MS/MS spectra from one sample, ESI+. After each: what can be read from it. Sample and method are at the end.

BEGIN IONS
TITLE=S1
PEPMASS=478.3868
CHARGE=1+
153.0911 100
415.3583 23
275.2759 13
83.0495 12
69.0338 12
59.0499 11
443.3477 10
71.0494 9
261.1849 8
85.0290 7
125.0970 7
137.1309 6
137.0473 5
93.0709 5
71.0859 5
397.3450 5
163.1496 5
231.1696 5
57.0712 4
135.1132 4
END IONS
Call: Ion formula probably C29H52NO4+. Elutes at 904 s.
Fragment ions: 59.0499 C3H7O+ | 69.0338 C4H5O+ | 71.0494 C4H7O+ | 71.0859 C5H11+ | 83.0495 C5H7O+ | 85.0290 C4H5O2+ | 93.0709 C7H9+ | 125.0970 C8H13O+ | 153.0911 C9H13O2+ | 261.1849 C17H25O2+ | 397.3450 C28H45O+ | 415.3583 C28H47O2+

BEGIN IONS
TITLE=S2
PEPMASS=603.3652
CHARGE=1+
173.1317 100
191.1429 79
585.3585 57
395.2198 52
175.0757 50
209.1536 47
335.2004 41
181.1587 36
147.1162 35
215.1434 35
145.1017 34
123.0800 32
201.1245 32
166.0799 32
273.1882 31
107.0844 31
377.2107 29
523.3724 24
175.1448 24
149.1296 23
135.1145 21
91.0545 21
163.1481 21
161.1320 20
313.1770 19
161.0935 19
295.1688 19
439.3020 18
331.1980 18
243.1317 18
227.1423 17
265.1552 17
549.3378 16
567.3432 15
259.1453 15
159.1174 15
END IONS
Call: Ion formula probably C38H51O6+. Elutes at 905 s.
Fragment ions: 91.0545 C7H7+ | 123.0800 C8H11O+ | 145.1017 C11H13+ | 147.1162 C11H15+ | 159.1174 C12H15+ | 161.1320 C12H17+ | 163.1481 C12H19+ | 173.1317 C13H17+ | 175.0757 C11H11O2+ | 181.1587 C12H21O+ | 191.1429 C13H19O+ | 209.1536 C13H21O2+ | 215.1434 C15H19O+ | 227.1423 C16H19O+ | 295.1688 C20H23O2+ | 335.2004 C23H27O2+ | 377.2107 C25H29O3+ | 549.3378 C38H45O3+ | 585.3585 C38H49O5+

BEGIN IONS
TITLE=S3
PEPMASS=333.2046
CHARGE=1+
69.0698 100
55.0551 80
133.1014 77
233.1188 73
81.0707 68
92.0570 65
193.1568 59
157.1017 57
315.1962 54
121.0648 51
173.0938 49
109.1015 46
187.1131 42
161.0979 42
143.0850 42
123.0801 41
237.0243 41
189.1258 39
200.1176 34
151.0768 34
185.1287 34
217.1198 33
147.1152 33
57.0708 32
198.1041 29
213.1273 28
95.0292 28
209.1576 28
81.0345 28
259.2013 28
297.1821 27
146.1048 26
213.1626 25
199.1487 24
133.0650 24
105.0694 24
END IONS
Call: C20H29O4+; most likely C20H28O4 as [M+H]+. No structure assigned. Elutes at 908 s.

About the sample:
Organism: Sandwithia guyanensis
MS platform: 6520 Quadrupole Time-of-Flight LC/MS
Preparation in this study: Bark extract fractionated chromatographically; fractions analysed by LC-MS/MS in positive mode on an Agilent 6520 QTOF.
Sample: fraction: F6; material: bark
Data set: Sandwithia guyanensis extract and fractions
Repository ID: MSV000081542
